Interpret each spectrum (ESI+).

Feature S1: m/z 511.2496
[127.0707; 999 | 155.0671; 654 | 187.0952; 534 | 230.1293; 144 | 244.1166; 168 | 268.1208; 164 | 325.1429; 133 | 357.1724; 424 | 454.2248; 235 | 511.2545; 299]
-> Likely formula C22H34N6O8 ([M+H]+, ion C22H35N6O8+). A better scan would help confirm this. Elutes at 1.2 min.
Chance of each structure for C22H34N6O8 [M+H]+: CC(NC(=O)C1CCCN1C(=O)CNC(=O)C1CC(O)CN1C(=O)C1CCCN1C(=O)CN)C(=O)O: 0.32; other: 0.68
Annotated peaks: 511.2545 C22H35N6O8+ precursor; 357.1724 C10H25N6O8+; 230.1293 C13H16N3O+

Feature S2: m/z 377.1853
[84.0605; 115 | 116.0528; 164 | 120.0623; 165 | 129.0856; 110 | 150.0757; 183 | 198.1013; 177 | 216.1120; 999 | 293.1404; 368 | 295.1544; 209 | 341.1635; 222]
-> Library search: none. Tentative formulas, best first: C15H29N4O5S+ 0.16. Mass differences fit 2 H2O to 341.1635. Elutes at 1.2 min.

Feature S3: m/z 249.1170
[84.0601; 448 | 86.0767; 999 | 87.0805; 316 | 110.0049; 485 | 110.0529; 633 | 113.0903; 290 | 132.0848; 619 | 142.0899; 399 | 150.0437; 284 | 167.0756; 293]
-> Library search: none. Formula: undetermined. Elutes at 1.3 min.

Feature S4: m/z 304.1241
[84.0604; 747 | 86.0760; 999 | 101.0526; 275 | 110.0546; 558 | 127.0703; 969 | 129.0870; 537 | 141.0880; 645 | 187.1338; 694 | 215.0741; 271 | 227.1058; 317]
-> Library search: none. Formula: undetermined. Elutes at 1.3 min.

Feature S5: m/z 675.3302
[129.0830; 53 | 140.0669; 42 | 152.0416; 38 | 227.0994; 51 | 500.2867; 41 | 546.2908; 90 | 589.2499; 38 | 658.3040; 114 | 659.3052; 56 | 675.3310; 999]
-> Likely formula C27H46N8O12 ([M+H]+, ion C27H47N8O12+). A better scan would help confirm this. Elutes at 1.3 min.
Chance of each structure for C27H46N8O12 [M+H]+: CC(C)CC(NC(=O)C(CCC(=O)O)NC(=O)C(N)CCCN=C(N)N)C(=O)NC(CCC(=O)O)C(=O)NC(CCC(=O)O)C(=O)O: 0.12; CCC(C)C(NC(=O)C(CCC(=O)O)NC(=O)C(N)CCCNC(=N)N)C(=O)NC(CCC(=O)O)C(=O)NC(CCC(=O)O)C(=O)O (in silico): 0.03; other: 0.85
Annotated peaks: 675.3310 C27H47N8O12+ precursor; 658.3040 C27H44N7O12+ loss of NH3

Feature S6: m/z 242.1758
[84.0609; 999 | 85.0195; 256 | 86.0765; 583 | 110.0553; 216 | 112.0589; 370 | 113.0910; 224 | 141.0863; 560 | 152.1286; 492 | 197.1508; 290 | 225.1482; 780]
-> Best ion formula, uncertain: C13H24NO3+. Some main peaks are unassigned, so the spectrum may be mixed. Elutes at 1.3 min.

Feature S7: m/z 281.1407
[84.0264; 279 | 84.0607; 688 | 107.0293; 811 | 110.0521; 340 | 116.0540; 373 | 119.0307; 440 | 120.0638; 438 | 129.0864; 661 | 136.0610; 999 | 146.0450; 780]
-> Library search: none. Formula: undetermined. Elutes at 1.4 min.

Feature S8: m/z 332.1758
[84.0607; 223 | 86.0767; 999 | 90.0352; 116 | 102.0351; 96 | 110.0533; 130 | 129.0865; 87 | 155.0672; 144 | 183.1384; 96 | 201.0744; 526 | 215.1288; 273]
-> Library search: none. Formula: undetermined. Elutes at 1.4 min.

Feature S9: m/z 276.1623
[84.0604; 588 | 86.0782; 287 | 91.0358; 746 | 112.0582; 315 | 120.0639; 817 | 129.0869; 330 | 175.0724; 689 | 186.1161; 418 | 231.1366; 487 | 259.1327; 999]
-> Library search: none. Formula: undetermined. Elutes at 1.4 min.

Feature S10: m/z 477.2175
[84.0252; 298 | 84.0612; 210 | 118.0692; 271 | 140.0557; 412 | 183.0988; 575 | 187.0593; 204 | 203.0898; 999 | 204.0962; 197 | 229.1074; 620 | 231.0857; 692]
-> Likely formula C19H32N4O10 ([M+H]+, ion C19H33N4O10+). A better scan would help confirm this. Elutes at 1.5 min.
Annotated peaks: 231.0857 C10H15O6+; 187.0593 C8H11O5+; 140.0557 C3H10NO5+

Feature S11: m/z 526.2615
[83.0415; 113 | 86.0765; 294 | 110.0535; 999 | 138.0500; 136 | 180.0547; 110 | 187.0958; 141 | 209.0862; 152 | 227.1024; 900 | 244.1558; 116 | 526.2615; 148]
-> The ion is C22H36N7O8+. Class: Polypeptides. A better scan would help confirm this. Elutes at 1.5 min.
Annotated peaks: 526.2615 C22H36N7O8+ precursor; 244.1558 C13H18N5+; 227.1024 C10H15N2O4+; 187.0958 C9H15O4+; 180.0547 C11H6N3+

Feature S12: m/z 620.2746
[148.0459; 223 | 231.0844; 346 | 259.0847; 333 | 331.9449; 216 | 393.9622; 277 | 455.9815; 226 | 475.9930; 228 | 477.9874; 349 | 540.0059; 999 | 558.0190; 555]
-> The ion is C25H42N5O13+. A better scan would help confirm this. Some main peaks are unassigned, so the spectrum may be mixed. Elutes at 1.5 min.

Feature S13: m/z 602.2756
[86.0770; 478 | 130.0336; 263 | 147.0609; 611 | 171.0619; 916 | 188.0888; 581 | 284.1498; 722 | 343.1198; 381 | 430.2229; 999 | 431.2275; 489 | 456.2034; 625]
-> Likely formula C24H39N7O11 ([M+H]+, ion C24H40N7O11+). A better scan would help confirm this. Elutes at 1.5 min.
Annotated peaks: 456.2034 C14H30N7O10+; 430.2229 C13H32N7O9+; 343.1198 C8H19N6O9+

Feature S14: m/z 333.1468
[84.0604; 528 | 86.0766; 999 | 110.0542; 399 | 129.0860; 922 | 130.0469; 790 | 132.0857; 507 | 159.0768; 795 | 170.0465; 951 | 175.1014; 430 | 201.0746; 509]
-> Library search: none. Formula: undetermined. Elutes at 1.5 min.

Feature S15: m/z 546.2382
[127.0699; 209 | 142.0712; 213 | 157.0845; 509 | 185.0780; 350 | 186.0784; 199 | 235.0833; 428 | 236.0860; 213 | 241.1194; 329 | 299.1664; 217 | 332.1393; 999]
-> Best ion formula, uncertain: C22H36N5O11+. A better scan would help confirm this. Elutes at 1.6 min.
Annotated peaks: 332.1393 C8H22N5O9+; 241.1194 C11H17N2O4+; 235.0833 C10H11N4O3+

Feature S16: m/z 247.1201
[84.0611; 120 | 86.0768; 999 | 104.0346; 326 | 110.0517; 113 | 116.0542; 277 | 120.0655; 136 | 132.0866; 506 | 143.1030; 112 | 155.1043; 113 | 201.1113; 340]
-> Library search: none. Formula: undetermined. Elutes at 1.6 min.

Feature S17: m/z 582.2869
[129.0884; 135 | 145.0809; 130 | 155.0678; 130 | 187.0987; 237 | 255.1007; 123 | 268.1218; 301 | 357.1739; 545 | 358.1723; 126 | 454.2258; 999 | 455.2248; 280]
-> Best ion formula, uncertain: C25H40N7O9+. A better scan would help confirm this. Elutes at 1.6 min.
Chance of each structure for C25H39N7O9 [M+H]+: CC(N)C(=O)NCC(=O)N1CCCC1C(=O)N1CC(O)CC1C(=O)NCC(=O)N1CCCC1C(=O)NC(C)C(=O)O (in silico): 0.10; other: 0.90
Annotated peaks: 454.2258 C15H32N7O9+; 358.1723 C14H24N5O6+; 357.1739 C10H25N6O8+; 268.1218 C16H16N2O2+•; 255.1007 C16H15O3+; 187.0987 C10H11N4+

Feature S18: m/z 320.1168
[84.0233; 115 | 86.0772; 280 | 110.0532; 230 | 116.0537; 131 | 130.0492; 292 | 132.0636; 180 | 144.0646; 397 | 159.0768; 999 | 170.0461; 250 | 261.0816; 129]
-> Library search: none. Formula: undetermined. Small ions: 144.0646 C6H10NO3+, 130.0492 C5H8NO3+. Elutes at 1.6 min.

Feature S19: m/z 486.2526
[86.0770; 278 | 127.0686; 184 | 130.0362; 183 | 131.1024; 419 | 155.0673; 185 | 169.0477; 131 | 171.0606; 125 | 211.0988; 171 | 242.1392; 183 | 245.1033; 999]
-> Best ion formula, uncertain: C21H36N5O8+. A better scan would help confirm this. Elutes at 1.6 min.
Annotated peaks: 171.0606 C3H11N2O6+; 169.0477 C6H7N3O3+•

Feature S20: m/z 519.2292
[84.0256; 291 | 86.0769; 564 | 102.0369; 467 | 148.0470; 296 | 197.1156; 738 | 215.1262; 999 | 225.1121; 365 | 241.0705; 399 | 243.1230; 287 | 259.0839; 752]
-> Likely formula C21H34N4O11 ([M+H]+, ion C21H35N4O11+). Class: Polypeptides. A better scan would help confirm this. Elutes at 1.7 min.
Chance of each structure for C21H34N4O11 [M+H]+: CC(C)CC(NC(=O)C(N)CCC(=O)O)C(=O)NC(CCC(=O)O)C(=O)NC(CCC(=O)O)C(=O)O (in silico): 0.07; CCC(C)C(NC(=O)C(N)CCC(=O)O)C(=O)NC(CCC(=O)O)C(=O)NC(CCC(=O)O)C(=O)O (in silico): 0.03; other: 0.90
Annotated peaks: 197.1156 C9H15N3O2+•

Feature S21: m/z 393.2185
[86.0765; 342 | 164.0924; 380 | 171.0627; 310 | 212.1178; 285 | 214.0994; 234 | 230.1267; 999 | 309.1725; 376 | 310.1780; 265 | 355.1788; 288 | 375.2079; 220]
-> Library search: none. Formula: undetermined. Mass differences fit H2O to 375.2079. Elutes at 1.7 min.

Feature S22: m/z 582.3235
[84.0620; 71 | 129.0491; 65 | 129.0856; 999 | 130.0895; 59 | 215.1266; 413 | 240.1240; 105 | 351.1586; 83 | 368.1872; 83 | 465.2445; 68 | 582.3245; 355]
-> Best ion formula, uncertain: C26H44N7O8+. A better scan would help confirm this. Elutes at 1.8 min.

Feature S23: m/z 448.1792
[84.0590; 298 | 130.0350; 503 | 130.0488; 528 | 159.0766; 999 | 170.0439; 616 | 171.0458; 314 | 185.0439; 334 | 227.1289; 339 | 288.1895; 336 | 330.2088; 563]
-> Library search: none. Formula: undetermined. Elutes at 1.8 min.

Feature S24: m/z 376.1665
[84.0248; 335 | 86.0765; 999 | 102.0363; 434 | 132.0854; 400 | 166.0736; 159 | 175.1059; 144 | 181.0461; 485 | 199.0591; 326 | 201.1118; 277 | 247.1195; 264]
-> Best ion formula, uncertain: C19H23FN3O4+. Elutes at 1.8 min.

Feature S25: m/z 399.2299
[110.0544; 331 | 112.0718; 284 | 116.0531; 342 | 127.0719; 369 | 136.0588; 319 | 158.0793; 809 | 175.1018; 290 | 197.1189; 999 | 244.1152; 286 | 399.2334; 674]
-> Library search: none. Formula: undetermined. Elutes at 1.8 min.

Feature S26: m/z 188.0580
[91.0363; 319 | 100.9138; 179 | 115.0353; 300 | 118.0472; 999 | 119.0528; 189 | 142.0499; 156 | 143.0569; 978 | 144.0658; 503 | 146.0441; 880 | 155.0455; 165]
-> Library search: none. Formula: undetermined. Elutes at 1.9 min.

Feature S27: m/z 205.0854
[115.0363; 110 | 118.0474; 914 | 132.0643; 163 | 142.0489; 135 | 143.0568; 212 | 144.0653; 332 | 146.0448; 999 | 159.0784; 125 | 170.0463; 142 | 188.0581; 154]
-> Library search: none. Formula: undetermined. Mass differences fit NH3 to 188.0581. Elutes at 1.9 min.

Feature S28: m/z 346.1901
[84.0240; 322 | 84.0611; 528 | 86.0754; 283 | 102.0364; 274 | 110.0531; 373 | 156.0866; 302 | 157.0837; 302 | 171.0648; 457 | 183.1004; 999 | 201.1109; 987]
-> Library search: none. Formula: undetermined. Elutes at 1.9 min.

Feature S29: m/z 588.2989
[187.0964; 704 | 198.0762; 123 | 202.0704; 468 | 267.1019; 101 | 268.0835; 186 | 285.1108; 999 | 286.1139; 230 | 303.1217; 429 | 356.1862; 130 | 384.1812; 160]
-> Best ion formula, uncertain: C24H42N7O10+. A better scan would help confirm this. Elutes at 1.9 min.
Annotated peaks: 268.0835 C13H10N5O2+; 267.1019 C17H15O3+; 202.0704 C8H12NO5+; 187.0964 C9H15O4+

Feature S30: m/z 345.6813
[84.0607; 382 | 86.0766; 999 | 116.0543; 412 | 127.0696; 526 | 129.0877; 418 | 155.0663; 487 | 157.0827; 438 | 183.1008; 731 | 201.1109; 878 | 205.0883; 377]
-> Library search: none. Formula: undetermined. Elutes at 2.0 min.

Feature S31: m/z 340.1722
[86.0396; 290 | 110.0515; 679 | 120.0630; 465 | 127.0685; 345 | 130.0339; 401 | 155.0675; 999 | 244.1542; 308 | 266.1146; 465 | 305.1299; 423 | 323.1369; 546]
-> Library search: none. Formula: undetermined. Elutes at 2.0 min.

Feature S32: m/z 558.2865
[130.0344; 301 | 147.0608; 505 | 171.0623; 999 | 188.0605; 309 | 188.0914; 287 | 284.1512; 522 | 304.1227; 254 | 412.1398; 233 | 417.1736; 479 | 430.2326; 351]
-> Best ion formula, uncertain: C23H40N7O9+. A better scan would help confirm this. Elutes at 2.0 min.
Annotated peaks: 417.1736 C15H25N6O8+; 284.1512 C15H18N5O+; 188.0914 C8H14NO4+

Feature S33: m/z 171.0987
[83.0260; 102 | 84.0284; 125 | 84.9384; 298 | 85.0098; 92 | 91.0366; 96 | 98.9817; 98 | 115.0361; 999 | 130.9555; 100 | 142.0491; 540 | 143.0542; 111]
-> Best ion formula, uncertain: C7H16NaO3+. A better scan would help confirm this. Elutes at 2.0 min.

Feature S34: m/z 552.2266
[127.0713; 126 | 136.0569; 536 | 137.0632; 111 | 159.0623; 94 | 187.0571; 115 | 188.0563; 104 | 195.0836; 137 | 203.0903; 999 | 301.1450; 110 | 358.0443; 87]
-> Best ion formula, uncertain: C23H38NO14+. A better scan would help confirm this. Elutes at 2.1 min.
Annotated peaks: 301.1450 C18H21O4+; 203.0903 C9H15O5+; 188.0563 C7H10NO5+

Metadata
Mass spectrometer: maXis
Preparation in this study: Cultures frozen, freeze-thawed, extracted with methanol, dried and resuspended in 50% methanol with sulfadimethoxine. Thermo UltiMate UPLC, Kinetex polar C18, Bruker maXis HD Q-ToF, positive ESI MS/MS.
Method: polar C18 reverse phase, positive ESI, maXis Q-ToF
Strain: Parabacteroides sp. D13
Run type: medium control
Medium: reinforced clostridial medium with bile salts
Time: 72 h anaerobic incubation
Extract: methanol
Study: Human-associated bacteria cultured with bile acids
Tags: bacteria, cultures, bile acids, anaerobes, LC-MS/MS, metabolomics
